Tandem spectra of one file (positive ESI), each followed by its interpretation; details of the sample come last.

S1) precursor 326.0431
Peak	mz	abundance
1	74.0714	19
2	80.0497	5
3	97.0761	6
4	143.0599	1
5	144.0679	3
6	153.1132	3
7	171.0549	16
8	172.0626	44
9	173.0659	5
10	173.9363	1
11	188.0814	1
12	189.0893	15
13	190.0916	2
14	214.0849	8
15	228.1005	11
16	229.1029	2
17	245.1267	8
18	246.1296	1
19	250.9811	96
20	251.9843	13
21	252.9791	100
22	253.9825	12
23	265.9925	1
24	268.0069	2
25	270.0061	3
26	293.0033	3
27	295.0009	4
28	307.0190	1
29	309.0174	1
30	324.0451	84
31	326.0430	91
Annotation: Fragments with one fitting formula: 97.0761 C5H9N2+, 74.0714 C2H8N3+. Observed at 2.1 min.

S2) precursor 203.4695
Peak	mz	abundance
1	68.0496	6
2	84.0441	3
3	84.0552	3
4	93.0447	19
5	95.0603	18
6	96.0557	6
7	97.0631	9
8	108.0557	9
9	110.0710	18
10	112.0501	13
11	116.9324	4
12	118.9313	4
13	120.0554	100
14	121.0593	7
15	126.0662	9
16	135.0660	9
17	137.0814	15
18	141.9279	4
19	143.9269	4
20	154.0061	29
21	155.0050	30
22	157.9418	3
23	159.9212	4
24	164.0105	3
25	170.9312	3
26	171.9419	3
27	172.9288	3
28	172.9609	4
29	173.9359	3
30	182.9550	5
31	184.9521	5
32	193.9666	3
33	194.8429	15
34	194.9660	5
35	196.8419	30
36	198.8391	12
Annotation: Not annotated. Observed at 3.3 min.

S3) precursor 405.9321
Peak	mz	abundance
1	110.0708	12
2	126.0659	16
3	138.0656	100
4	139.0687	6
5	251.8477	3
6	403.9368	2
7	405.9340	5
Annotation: Fragments with one fitting formula: 138.0656 C6H8N3O+, 126.0659 C5H8N3O+, 110.0708 C5H8N3+. Observed at 3.5 min.

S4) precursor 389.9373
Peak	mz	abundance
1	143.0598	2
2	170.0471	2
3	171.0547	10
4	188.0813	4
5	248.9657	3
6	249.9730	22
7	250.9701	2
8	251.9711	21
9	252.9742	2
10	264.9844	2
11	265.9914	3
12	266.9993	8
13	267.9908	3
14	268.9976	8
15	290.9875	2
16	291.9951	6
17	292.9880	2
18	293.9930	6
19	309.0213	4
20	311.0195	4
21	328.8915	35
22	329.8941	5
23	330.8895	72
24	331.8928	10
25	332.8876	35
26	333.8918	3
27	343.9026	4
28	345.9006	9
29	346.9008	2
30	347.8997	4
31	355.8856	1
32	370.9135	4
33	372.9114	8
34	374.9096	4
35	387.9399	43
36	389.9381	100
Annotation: Reads as inorganic or metal-containing ion. Confidence 0.80. Observed at 3.6 min.

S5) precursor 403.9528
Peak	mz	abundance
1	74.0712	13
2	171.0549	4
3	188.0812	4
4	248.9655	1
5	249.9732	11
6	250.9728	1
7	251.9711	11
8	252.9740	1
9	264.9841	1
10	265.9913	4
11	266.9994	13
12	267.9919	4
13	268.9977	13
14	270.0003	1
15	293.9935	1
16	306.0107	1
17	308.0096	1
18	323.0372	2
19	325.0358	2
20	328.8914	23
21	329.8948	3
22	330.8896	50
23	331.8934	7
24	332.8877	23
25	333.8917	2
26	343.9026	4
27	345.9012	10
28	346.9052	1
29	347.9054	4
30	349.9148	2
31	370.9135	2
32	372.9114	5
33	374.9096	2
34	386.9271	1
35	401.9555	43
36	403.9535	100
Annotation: Reads as inorganic or metal-containing ion. Confidence 0.80. Observed at 4.0 min.

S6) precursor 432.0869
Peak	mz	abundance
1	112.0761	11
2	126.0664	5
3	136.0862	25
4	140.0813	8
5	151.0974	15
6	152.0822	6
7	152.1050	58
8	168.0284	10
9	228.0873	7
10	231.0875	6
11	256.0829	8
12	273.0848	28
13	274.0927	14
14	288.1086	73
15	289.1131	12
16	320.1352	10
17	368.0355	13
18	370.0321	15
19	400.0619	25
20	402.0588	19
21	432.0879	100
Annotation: Mass differences fit CH4O to 400.0619. Fragments with one fitting formula: 140.0813 C6H10N3O+, 136.0862 C7H10N3+, 112.0761 C6H10NO+. Observed at 4.0 min.

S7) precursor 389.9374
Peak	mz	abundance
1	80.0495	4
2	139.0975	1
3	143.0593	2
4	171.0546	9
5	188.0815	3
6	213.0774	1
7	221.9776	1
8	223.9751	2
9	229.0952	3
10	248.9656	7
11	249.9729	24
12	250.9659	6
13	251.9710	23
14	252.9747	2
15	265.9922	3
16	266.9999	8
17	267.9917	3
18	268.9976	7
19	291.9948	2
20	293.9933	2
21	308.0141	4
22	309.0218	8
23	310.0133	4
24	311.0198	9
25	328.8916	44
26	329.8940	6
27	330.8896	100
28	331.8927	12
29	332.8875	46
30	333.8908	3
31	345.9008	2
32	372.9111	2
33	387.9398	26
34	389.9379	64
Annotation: Reads as inorganic or metal-containing ion. Confidence 0.80. Observed at 4.2 min.

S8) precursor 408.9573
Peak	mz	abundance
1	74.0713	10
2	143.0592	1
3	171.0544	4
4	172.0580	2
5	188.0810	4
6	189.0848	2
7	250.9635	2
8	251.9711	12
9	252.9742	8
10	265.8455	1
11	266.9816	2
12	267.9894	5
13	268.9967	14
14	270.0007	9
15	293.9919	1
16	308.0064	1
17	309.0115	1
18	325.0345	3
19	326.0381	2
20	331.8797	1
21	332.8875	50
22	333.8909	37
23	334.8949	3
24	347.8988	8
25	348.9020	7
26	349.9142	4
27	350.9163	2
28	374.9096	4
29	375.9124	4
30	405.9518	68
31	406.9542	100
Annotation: Reads as inorganic or metal-containing ion. Confidence 0.80. Observed at 4.4 min.

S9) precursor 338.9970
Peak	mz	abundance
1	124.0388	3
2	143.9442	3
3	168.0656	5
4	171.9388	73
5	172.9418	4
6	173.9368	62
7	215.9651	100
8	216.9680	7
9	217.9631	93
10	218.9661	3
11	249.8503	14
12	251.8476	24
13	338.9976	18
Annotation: Reads as inorganic or metal-containing ion. Confidence 0.80. Observed at 4.4 min.

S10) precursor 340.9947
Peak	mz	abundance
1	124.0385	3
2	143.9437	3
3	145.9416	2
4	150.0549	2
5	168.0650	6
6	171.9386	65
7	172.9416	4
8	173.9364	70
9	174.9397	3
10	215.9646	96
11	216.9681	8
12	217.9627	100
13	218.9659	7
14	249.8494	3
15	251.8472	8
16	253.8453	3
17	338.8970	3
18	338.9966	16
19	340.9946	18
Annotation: Reads as inorganic or metal-containing ion. Confidence 0.80. Observed at 4.4 min.

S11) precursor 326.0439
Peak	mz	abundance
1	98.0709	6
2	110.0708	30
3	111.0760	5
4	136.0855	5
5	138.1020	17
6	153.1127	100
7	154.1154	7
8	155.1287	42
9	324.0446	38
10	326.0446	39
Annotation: Fragments with one fitting formula: 110.0708 C5H8N3+, 98.0709 C4H8N3+. Possible markers: 110.0708 (histidine immonium). Observed at 4.6 min.

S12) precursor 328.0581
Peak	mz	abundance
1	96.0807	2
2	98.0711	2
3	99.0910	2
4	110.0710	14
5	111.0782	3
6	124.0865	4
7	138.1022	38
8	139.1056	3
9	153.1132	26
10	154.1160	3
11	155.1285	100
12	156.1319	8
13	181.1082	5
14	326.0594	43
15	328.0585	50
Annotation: Fragments with one fitting formula: 138.1022 C7H12N3+, 110.0710 C5H8N3+. Observed at 4.7 min.

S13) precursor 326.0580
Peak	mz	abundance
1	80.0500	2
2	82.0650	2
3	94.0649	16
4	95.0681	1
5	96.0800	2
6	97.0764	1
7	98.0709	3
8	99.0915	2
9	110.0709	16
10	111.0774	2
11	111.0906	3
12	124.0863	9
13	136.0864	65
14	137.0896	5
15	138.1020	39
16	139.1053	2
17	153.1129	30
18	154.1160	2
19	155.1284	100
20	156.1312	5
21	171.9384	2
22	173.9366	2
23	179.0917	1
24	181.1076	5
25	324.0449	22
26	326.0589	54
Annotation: Fragments with one fitting formula: 124.0863 C6H10N3+, 110.0709 C5H8N3+, 94.0649 C6H8N+. Possible markers: 110.0709 (histidine immonium). Observed at 4.9 min.

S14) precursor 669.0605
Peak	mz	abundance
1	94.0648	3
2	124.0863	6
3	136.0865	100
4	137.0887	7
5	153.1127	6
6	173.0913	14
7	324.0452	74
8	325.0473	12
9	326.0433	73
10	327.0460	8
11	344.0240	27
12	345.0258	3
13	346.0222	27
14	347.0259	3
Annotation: Fragments with one fitting formula: 173.0913 C7H13N2O3+, 153.1127 C7H13N4+, 136.0865 C7H10N3+, 124.0863 C6H10N3+. Observed at 5.0 min.

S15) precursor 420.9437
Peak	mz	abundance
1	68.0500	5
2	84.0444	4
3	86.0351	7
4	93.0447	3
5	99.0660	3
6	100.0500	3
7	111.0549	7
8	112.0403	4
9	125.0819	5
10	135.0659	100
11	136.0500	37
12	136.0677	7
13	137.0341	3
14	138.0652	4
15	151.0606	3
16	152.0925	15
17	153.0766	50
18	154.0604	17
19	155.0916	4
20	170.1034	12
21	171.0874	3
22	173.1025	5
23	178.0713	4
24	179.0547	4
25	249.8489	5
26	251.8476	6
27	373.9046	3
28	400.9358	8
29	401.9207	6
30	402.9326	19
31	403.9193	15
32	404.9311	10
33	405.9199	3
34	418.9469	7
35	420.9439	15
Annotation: Mass differences fit H2O to 402.9326. Fragments with one fitting formula: 173.1025 C6H13N4O2+, 170.1034 C6H12N5O+, 154.0604 C6H8N3O2+, 125.0819 C5H9N4+, 111.0549 C5H7N2O+. Observed at 5.0 min.

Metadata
Source: Agelas (sponge)
Study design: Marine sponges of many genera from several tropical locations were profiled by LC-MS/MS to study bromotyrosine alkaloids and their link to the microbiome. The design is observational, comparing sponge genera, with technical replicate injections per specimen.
Material: frozen sponge tissue
Setting: Solomon Islands
Method: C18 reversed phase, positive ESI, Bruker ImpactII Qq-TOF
Extract: dichloromethane-methanol (1:1)
Title: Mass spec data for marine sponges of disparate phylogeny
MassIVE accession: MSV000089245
